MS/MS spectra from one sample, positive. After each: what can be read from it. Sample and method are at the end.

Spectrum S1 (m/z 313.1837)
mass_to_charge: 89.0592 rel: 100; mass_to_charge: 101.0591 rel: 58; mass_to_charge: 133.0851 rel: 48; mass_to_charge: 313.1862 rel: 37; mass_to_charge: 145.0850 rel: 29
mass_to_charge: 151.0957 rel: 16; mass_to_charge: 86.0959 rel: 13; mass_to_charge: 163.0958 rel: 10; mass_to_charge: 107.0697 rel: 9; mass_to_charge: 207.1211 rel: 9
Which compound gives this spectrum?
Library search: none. Formula: undetermined. Small ions: 163.0958 C7H15O4+, 151.0957 C6H15O4+, 145.0850 C7H13O3+, 133.0851 C6H13O3+, 107.0697 C4H11O3+, 101.0591 C5H9O2+, 89.0592 C4H9O2+, 86.0959 C5H12N+. Retention 149 s.

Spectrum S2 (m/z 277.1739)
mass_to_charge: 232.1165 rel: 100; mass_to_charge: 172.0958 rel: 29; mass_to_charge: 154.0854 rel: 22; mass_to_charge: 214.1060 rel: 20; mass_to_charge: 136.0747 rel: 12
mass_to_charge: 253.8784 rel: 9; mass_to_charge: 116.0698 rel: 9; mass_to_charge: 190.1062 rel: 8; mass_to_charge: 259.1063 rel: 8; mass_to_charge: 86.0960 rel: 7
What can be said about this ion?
Tentative composition C12H25N2O5+. The call may need more than this one scan. Retention 85 s.
Annotated peaks: m/z 86.0960 C5H12N+ | m/z 116.0698 C5H10NO2+ | m/z 136.0747 C8H10NO+ | m/z 172.0958 C8H14NO3+ | m/z 190.1062 C8H16NO4+ (C4H9NO lost) | m/z 214.1060 C10H16NO4+ (C2H9NO lost) | m/z 232.1165 C10H18NO5+ (C2H7N lost)

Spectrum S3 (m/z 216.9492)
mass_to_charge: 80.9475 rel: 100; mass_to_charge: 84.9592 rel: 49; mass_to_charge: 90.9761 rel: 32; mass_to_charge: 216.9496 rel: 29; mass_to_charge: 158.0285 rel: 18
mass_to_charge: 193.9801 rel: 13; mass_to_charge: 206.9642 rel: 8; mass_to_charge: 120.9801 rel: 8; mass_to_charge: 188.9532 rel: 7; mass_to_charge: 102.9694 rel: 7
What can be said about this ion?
Likely inorganic or metal-containing ion. Retention 34 s.

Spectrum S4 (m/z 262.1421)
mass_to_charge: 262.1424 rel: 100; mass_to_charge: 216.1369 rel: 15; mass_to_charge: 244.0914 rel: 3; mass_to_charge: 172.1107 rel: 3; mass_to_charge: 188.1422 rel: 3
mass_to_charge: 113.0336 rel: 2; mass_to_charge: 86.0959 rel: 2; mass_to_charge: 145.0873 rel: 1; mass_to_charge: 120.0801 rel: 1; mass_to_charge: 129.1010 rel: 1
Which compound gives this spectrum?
Ion C15H20NO3+, likely [M+H]+ of C15H19NO3; structure open. Retention 71 s.
Annotated peaks: m/z 86.0959 C5H12N+ | m/z 120.0801 C8H10N+ | m/z 172.1107 C12H14N+ (C3H6O3 lost) | m/z 188.1422 C13H18N+ (C2H2O3 lost) | m/z 216.1369 C14H18NO+ (CH2O2 lost) | m/z 262.1424 C15H20NO3+ (precursor)

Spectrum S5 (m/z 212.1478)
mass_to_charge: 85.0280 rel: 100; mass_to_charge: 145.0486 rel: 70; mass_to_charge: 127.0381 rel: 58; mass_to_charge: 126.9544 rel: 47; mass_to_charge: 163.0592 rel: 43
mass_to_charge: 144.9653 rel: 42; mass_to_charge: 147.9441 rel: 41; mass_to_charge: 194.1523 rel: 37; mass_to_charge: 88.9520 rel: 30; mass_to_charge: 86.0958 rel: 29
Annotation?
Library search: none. Formula: undetermined. Small ions: 86.0958 C5H12N+. Retention 48 s.

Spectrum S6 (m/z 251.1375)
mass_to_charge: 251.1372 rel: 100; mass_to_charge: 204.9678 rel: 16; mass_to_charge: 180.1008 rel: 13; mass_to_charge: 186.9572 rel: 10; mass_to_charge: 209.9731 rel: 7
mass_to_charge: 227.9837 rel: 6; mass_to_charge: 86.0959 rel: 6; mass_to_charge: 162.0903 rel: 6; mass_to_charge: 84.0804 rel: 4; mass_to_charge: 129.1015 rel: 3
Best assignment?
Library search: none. Formula: undetermined. Small ions: 129.1015 C6H13N2O+, 86.0959 C5H12N+, 84.0804 C5H10N+. Retention 50 s.

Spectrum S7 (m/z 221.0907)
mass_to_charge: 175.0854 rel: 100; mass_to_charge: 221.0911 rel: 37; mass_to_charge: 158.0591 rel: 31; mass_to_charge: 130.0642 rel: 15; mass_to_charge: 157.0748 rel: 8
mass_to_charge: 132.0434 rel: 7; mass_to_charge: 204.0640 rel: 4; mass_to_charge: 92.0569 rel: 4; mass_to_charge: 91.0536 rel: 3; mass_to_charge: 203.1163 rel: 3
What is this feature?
[M+H]+ of C11H12N2O3; best candidate, uncertain: Oxindolylalanine, NC(CC1C(=O)Nc2ccccc21)C(=O)O. Likely class: Indoles and derivatives. Retention 82 s.
Candidates for C11H12N2O3 [M+H]+, with the chance of each: Oxindolylalanine, NC(CC1C(=O)Nc2ccccc21)C(=O)O (0.64) | O=C(O)C1CC2c3ccccc3NOC2N1 (0.04) | 2-(3-amino-2-oxo-3,4-dihydro-1H-quinolin-4-yl)acetic acid, NC1C(=O)Nc2ccccc2C1CC(=O)O (0.04) | O=C(O)C1CC2(O)c3ccccc3NC2N1 (0.03) | other (0.25)
Annotated peaks: m/z 130.0642 C9H8N+ (C2H5NO3 lost) | m/z 132.0434 C8H6NO+ (C3H7NO2 lost) | m/z 157.0748 C10H9N2+ (CH2O2 + H2O lost) | m/z 158.0591 C10H8NO+ (CH5NO2 lost) | m/z 175.0854 C10H11N2O+ (CH2O2 lost) | m/z 221.0911 C11H13N2O3+ (precursor)

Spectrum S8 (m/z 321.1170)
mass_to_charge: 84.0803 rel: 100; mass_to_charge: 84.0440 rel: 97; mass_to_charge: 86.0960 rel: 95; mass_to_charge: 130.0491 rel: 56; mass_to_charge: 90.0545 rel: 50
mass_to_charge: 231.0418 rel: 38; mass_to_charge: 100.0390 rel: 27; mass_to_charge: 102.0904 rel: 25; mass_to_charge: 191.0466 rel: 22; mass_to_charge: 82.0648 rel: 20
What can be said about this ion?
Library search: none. Candidate ion formulas, none certain: C14H17N4O5+, score 0.64. Top candidate: [M+H]+ of C14H16N4O5. If C14H17N4O5+: fragment formulas: 130.0491 C5H8NO3+, 102.0904 C5H12NO+, 100.0390 C4H6NO2+, 90.0545 C3H8NO2+, 86.0960 C5H12N+, 84.0803 C5H10N+, 84.0440 C4H6NO+, 82.0648 C5H8N+. Retention 91 s.

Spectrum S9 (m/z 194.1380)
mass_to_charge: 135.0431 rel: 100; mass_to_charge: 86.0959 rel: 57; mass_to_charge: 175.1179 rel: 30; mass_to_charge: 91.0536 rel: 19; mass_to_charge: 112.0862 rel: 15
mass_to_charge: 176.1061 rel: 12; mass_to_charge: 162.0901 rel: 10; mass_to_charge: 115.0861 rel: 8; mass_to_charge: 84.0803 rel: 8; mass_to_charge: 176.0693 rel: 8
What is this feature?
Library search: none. Formula: undetermined. Small ions: 115.0861 C5H11N2O+, 112.0862 C5H10N3+, 86.0959 C5H12N+. Retention 98 s.

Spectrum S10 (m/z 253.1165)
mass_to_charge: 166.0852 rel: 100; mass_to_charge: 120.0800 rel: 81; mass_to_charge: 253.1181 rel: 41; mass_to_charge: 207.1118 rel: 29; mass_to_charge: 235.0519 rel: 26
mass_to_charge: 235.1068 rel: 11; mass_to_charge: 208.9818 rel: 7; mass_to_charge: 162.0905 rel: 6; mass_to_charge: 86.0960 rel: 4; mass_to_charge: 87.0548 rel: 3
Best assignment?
Likely Ser-phe, NC(CO)C(=O)NC(Cc1ccccc1)C(=O)O or a close isomer (C12H16N2O4, [M+H]+). Likely class: Carboxylic acids and derivatives. Retention 91 s.
Candidates for C12H16N2O4 [M+H]+, with the chance of each: Ser-phe, NC(CO)C(=O)NC(Cc1ccccc1)C(=O)O (0.89) | other (0.11)
Annotated peaks: m/z 86.0960 C5H12N+ | m/z 120.0800 C8H10N+ | m/z 162.0905 C10H12NO+ (C2H5NO3 lost) | m/z 166.0852 C9H12NO2+ (C3H5NO2 lost) | m/z 207.1118 C11H15N2O2+ (CH2O2 lost) | m/z 235.1068 C12H15N2O3+ (H2O lost) | m/z 253.1181 C12H17N2O4+ (precursor)

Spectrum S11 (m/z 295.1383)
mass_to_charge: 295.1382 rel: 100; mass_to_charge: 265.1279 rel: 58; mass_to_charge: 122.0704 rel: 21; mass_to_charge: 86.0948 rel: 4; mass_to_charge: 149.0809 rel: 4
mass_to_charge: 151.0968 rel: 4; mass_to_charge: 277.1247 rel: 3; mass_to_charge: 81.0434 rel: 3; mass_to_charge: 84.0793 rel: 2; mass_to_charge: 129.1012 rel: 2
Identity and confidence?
Tentative composition C13H19N4O4+. Retention 54 s.
Annotated peaks: m/z 81.0434 C4H5N2+ | m/z 122.0704 C6H8N3+ | m/z 149.0809 C7H9N4+ | m/z 151.0968 C7H11N4+ | m/z 265.1279 C12H17N4O3+ (CH2O lost) | m/z 295.1382 C13H19N4O4+ (precursor)

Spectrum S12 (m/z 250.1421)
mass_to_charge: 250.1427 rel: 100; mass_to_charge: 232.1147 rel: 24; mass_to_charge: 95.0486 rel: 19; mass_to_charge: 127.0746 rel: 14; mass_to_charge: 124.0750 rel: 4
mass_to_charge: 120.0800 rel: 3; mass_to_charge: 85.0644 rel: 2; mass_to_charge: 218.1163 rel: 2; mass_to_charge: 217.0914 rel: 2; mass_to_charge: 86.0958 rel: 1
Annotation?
The ion is C14H20NO3+. Retention 138 s.
Annotated peaks: m/z 85.0644 C5H9O+ | m/z 86.0958 C5H12N+ | m/z 95.0486 C6H7O+ | m/z 120.0800 C8H10N+ | m/z 124.0750 C7H10NO+ | m/z 127.0746 C7H11O2+ | m/z 218.1163 C13H16NO2+ (CH4O lost) | m/z 250.1427 C14H20NO3+ (precursor)

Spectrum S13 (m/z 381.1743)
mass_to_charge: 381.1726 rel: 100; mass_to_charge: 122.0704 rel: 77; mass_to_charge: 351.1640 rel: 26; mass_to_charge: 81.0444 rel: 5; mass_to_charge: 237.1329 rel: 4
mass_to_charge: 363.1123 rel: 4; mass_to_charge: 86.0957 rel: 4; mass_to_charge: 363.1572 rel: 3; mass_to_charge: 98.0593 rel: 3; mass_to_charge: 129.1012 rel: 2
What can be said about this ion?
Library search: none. Candidate ion formulas, none certain: C17H25N4O6+, score 0.75. Top candidate: [M+H]+ of C17H24N4O6. If C17H25N4O6+: assigned ions: 351.1640 C16H23N4O5+, 237.1329 C11H17N4O2+, 122.0704 C6H8N3+, 86.0957 C5H12N+, 81.0444 C4H5N2+. Precursor loses CH2O to 351.1640. Retention 149 s.

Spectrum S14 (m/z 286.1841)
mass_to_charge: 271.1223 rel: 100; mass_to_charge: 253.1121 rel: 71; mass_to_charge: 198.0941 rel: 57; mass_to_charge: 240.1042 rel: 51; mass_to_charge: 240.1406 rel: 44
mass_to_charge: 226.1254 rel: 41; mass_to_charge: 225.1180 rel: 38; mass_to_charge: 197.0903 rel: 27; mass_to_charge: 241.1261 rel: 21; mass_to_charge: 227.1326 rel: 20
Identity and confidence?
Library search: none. Formula: undetermined. Precursor loses C2H7N to 241.1261. Retention 49 s.

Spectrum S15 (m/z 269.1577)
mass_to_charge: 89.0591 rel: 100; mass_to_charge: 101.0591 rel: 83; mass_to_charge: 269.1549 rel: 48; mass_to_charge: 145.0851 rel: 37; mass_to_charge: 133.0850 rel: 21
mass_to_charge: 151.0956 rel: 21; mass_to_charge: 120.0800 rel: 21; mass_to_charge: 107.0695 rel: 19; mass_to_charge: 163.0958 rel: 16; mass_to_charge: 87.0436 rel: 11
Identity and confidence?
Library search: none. Candidate ion formulas, none certain: C11H25O7+, score 0.73. Top candidate: [M+H]+ of C11H24O7. If C11H25O7+: fragment formulas: 163.0958 C7H15O4+, 151.0956 C6H15O4+, 145.0851 C7H13O3+, 133.0850 C6H13O3+, 107.0695 C4H11O3+, 101.0591 C5H9O2+, 89.0591 C4H9O2+, 87.0436 C4H7O2+. Retention 114 s.

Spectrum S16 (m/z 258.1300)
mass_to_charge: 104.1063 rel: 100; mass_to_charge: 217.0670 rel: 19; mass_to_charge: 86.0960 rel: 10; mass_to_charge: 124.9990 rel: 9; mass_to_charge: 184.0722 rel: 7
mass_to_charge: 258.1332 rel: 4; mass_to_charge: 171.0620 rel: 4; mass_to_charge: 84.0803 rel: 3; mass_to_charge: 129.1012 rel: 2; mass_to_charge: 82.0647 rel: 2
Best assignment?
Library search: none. Formula: undetermined. Small ions: 104.1063 C5H14NO+, 86.0960 C5H12N+. Retention 40 s.

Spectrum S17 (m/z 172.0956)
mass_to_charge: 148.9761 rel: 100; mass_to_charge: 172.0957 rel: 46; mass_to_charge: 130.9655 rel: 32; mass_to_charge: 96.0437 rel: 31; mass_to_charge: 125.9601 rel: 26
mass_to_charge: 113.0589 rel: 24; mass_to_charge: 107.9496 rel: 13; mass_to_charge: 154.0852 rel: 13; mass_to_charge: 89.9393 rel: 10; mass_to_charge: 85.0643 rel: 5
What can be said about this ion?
Tentative composition C8H14NO3+. Some main peaks are unassigned, so the spectrum may be mixed. Retention 117 s.

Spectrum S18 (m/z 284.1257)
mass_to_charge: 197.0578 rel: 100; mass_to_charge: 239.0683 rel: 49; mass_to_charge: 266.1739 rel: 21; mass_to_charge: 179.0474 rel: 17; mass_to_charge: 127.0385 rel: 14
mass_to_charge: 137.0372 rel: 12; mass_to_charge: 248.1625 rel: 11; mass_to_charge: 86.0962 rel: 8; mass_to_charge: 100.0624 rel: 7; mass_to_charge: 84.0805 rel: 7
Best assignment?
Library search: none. Candidate ion formulas, none certain: C9H22N3O5S+, score 0.30. Precursor loses C2H7N to 239.0683. Small ions: 127.0385 C6H7O3+, 86.0962 C5H12N+, 84.0805 C5H10N+. Retention 78 s.

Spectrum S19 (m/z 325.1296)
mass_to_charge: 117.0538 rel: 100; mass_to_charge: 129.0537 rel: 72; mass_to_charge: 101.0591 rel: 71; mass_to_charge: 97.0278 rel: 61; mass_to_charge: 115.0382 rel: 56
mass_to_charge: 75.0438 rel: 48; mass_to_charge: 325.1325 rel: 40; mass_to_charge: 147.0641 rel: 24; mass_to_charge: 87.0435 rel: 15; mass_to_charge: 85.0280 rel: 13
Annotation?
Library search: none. Candidate ion formulas, none certain: C13H25O7S+, score 0.77. Top candidate: [M+H]+ of C13H24O7S. If C13H25O7S+: fragments: 147.0641 C6H11O4+, 129.0537 C6H9O3+, 117.0538 C5H9O3+, 115.0382 C5H7O3+, 101.0591 C5H9O2+, 97.0278 C5H5O2+, 87.0435 C4H7O2+, 85.0280 C4H5O2+, 75.0438 C3H7O2+. Retention 41 s.

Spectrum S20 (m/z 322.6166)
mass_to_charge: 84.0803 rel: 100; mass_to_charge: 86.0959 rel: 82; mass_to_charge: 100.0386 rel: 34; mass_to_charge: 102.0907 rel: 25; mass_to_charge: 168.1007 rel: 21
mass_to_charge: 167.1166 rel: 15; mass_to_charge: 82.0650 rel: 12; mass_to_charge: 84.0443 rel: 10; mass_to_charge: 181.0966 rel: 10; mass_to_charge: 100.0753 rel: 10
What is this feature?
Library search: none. Formula: undetermined. Small ions: 102.0907 C5H12NO+, 100.0753 C5H10NO+, 100.0386 C4H6NO2+, 86.0959 C5H12N+, 84.0803 C5H10N+, 82.0650 C5H8N+. Retention 90 s.

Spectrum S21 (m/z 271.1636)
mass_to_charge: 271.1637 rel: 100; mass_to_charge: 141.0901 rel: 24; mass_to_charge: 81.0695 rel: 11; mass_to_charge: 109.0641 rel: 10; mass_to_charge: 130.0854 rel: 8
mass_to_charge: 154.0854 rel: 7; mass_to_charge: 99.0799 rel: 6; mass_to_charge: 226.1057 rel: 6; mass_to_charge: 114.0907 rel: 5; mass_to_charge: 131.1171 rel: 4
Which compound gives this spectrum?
Tentative composition C13H23N2O4+. Retention 151 s.
Annotated peaks: m/z 81.0695 C6H9+ | m/z 99.0799 C6H11O+ | m/z 109.0641 C7H9O+ | m/z 114.0907 C6H12NO+ | m/z 130.0854 C6H12NO2+ | m/z 131.1171 C6H15N2O+ | m/z 141.0901 C8H13O2+ | m/z 154.0854 C8H12NO2+ | m/z 226.1057 C11H16NO4+ (C2H7N lost) | m/z 271.1637 C13H23N2O4+ (precursor)

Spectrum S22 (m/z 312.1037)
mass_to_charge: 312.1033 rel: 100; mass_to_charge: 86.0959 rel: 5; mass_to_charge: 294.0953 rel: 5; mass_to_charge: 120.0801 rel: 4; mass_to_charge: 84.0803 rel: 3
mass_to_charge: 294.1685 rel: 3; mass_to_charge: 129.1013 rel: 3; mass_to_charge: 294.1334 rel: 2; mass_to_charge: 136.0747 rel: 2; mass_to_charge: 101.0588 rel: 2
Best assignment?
Tentative composition C12H19NNaO7+. This ion alone may not settle the call. Retention 146 s.
Annotated peaks: m/z 84.0803 C5H10N+ | m/z 86.0959 C5H12N+ | m/z 101.0588 C5H9O2+ | m/z 120.0801 C8H10N+ | m/z 136.0747 C8H10NO+ | m/z 312.1033 C12H19NNaO7+ (precursor)

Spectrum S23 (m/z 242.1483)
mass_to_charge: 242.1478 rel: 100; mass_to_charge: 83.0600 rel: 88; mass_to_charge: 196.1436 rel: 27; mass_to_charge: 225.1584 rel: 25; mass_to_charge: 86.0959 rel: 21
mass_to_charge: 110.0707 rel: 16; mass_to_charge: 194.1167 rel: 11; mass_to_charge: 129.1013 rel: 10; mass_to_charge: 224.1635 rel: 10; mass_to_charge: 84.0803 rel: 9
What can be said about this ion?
Tentative composition C11H20N3O3+. Retention 65 s.
Annotated peaks: m/z 83.0600 C4H7N2+ | m/z 84.0803 C5H10N+ | m/z 86.0959 C5H12N+ | m/z 110.0707 C5H8N3+ | m/z 129.1013 C6H13N2O+ | m/z 196.1436 C10H18N3O+ (CH2O2 lost) | m/z 242.1478 C11H20N3O3+ (precursor)

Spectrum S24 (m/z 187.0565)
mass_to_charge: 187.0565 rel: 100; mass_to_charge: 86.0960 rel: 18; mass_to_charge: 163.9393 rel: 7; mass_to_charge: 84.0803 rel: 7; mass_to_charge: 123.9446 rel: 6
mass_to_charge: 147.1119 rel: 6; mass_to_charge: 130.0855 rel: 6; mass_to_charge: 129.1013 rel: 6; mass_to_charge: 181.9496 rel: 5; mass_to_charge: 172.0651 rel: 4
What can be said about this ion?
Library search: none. Formula: undetermined. Retention 53 s.

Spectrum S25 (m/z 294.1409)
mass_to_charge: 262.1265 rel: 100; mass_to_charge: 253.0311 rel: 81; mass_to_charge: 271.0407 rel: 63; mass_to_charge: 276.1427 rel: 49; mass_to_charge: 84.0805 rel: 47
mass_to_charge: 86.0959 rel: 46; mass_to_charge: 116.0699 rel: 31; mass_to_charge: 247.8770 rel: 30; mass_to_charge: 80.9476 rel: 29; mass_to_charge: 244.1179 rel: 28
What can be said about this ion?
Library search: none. Formula: undetermined. Small ions: 116.0699 C5H10NO2+, 86.0959 C5H12N+, 84.0805 C5H10N+. Retention 40 s.

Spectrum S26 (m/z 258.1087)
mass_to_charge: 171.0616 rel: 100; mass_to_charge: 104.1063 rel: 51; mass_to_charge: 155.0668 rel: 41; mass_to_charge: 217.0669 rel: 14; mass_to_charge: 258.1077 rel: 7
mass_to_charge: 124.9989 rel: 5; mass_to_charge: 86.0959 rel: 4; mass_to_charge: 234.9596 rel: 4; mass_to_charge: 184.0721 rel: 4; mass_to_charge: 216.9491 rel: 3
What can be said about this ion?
The ion is C8H21NO6P+. Retention 39 s.

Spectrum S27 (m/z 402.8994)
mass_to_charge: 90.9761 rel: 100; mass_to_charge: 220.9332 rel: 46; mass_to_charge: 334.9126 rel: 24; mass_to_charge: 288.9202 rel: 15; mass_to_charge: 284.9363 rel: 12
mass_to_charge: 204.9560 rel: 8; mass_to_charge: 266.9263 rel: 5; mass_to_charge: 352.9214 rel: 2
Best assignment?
Likely inorganic or metal-containing ion. Retention 35 s.

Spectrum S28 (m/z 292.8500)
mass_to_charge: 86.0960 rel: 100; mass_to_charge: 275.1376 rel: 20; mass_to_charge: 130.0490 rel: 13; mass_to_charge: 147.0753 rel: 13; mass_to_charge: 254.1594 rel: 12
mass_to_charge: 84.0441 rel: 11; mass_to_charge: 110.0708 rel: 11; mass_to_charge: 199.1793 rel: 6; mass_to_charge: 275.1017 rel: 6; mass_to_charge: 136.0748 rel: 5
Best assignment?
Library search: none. Formula: undetermined. Small ions: 86.0960 C5H12N+, 84.0441 C4H6NO+. Retention 130 s.

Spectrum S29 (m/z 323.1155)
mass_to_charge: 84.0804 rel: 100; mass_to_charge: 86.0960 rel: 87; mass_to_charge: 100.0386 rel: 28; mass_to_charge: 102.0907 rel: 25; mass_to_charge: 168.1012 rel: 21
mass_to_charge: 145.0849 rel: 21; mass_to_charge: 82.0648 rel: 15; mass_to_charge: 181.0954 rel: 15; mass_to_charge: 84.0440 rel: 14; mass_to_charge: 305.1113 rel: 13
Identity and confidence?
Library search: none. Candidate ion formulas, none certain: C14H19N4O3S+, score 0.11. Small ions: 168.1012 C9H14NO2+, 145.0849 C7H13O3+, 102.0907 C5H12NO+, 100.0386 C4H6NO2+, 86.0960 C5H12N+, 84.0804 C5H10N+, 84.0440 C4H6NO+, 82.0648 C5H8N+. Retention 92 s.

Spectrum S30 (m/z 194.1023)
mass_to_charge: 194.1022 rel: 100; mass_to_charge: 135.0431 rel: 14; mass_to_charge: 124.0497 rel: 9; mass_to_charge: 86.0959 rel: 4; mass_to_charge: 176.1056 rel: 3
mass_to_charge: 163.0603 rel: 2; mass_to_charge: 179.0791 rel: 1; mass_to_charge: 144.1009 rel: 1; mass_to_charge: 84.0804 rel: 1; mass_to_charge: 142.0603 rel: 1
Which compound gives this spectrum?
Ion C8H12N5O+, likely [M+H]+ of C8H11N5O; structure open. Retention 87 s.

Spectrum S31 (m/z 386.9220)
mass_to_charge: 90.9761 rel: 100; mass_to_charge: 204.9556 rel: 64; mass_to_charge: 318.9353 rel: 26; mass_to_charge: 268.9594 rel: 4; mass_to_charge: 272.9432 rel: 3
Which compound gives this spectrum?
Likely inorganic or metal-containing ion. Retention 35 s.

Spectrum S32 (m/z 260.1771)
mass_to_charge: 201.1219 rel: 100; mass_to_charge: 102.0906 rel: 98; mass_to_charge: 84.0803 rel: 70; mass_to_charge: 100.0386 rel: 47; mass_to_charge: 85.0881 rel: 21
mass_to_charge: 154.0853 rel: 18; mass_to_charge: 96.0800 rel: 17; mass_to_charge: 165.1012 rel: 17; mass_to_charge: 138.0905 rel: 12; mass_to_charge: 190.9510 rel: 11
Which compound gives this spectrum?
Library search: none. Formula: undetermined. Small ions: 102.0906 C5H12NO+, 96.0800 C6H10N+, 84.0803 C5H10N+. Retention 110 s.

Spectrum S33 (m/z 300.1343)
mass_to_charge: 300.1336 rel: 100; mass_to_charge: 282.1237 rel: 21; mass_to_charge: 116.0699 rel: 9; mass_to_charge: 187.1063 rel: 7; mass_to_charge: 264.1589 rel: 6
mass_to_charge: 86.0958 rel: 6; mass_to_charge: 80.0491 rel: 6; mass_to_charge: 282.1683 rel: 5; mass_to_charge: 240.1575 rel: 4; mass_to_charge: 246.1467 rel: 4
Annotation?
Tentative composition C15H23ClNO3+. This scan alone may not settle the call. Retention 84 s.
Annotated peaks: m/z 80.0491 C5H6N+ | m/z 86.0958 C5H12N+ | m/z 116.0699 C5H10NO2+ | m/z 240.1575 C13H22NO3+ (C2HCl lost) | m/z 246.1467 C15H20NO2+ (H3ClO lost) | m/z 282.1237 C15H21ClNO2+ (H2O lost) | m/z 300.1336 C15H23ClNO3+ (precursor)

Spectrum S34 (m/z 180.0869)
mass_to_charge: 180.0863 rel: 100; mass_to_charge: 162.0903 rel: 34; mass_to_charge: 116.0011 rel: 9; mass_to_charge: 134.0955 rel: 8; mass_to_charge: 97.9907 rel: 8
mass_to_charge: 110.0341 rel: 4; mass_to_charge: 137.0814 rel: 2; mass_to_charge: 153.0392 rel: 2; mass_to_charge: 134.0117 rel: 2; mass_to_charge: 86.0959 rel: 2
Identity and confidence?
Tentative composition C7H10N5O+. The call may need more than this one scan. Retention 57 s.

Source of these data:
Source given for the study: environmental samples
MS platform: Q Exactive
Bloom: 3
Setting: BEAST 2018 mesocosm experiment
Extract: PPL solid-phase extraction
Material: seawater dissolved organic matter
Project: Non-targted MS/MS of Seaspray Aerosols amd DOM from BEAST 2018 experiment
